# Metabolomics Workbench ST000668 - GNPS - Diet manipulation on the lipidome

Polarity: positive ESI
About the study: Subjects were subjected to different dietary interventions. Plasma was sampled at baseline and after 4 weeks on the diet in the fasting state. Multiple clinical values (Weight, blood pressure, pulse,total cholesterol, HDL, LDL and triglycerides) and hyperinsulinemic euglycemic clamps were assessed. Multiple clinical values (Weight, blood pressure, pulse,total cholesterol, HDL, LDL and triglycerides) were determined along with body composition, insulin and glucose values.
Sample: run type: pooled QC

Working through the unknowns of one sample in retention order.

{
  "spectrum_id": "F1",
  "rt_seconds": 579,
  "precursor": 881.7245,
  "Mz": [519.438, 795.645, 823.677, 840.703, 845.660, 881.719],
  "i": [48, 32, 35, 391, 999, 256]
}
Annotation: Ion formula probably C55H97N2O6+. This ion alone may not settle the call. Much of the strong signal is not assigned to this ion.

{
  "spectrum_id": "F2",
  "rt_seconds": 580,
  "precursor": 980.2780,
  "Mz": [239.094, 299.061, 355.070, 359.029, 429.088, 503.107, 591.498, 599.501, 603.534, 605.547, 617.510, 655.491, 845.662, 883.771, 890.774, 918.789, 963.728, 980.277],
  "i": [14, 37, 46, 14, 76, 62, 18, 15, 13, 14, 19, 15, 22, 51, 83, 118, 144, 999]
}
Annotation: Likely siloxane background ion. A better scan would help confirm this.

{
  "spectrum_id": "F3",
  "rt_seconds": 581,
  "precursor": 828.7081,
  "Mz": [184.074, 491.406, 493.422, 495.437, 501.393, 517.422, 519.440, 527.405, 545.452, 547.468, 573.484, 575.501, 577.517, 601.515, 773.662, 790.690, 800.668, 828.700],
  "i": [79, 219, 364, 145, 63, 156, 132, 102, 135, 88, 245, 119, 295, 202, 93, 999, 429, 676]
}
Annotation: Ion formula probably C52H94NO6+. A better scan would help confirm this.
Peak formulas, by exact mass: 828.700 precursor; 790.690 C49H92NO6+; 773.662 C49H89O6+; 601.515 C39H69O4+; 577.517 C37H69O4+; 575.501 C37H67O4+; 573.484 C37H65O4+; 547.468 C35H63O4+; 545.452 C35H61O4+; 527.405 C34H55O4+; 519.440 C33H59O4+; 517.422 C33H57O4+; 501.393 C32H53O4+; 495.437 C31H59O4+; 493.422 C31H57O4+; 491.406 C31H55O4+; 184.074 C12H10NO+

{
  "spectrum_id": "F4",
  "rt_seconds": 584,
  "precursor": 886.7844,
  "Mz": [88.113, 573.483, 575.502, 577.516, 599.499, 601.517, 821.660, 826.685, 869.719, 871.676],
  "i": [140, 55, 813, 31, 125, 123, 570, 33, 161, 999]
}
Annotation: Composition C56H104NO6+; not identified further.

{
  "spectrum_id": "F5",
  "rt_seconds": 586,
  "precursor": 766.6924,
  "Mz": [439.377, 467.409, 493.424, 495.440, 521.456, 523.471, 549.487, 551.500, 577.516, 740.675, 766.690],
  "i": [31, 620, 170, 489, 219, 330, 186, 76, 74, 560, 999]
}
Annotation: Ion formula probably C47H92NO6+. A better scan would help confirm this.
Peak formulas, by exact mass: 766.690 precursor; 740.675 C45H90NO6+; 577.516 C37H69O4+; 551.500 C35H67O4+; 549.487 C35H65O4+; 523.471 C33H63O4+; 521.456 C33H61O4+; 495.440 C31H59O4+; 493.424 C31H57O4+; 467.409 C29H55O4+; 439.377 C27H51O4+

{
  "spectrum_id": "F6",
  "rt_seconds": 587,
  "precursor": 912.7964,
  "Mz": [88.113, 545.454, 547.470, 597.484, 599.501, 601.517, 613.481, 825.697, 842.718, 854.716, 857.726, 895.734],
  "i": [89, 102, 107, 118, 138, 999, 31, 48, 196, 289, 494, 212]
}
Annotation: Ion formula probably C58H106NO6+.
Peak formulas, by exact mass: 854.716 C54H96NO6+; 842.718 C53H96NO6+; 825.697 C53H93O6+; 601.517 C39H69O4+; 599.501 C39H67O4+; 597.484 C39H65O4+; 547.470 C35H63O4+; 545.454 C35H61O4+

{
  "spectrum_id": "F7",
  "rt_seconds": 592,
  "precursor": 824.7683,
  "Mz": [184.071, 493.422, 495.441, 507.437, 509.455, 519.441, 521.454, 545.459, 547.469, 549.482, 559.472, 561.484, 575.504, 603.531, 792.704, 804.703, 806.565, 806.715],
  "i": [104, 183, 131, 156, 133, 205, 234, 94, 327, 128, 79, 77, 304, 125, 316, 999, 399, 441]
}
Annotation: Ion formula probably C51H102NO6+. Much of the strong signal is not assigned to this ion.

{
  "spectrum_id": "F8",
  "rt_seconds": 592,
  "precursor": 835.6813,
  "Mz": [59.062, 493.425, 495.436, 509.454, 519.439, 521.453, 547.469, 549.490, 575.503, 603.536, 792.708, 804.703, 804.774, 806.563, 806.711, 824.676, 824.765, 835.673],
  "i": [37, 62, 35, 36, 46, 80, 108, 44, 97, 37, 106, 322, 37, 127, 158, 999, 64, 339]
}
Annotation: Ion formula probably C52H92NaO6+. This ion alone may not settle the call. Much of the strong signal is not assigned to this ion.
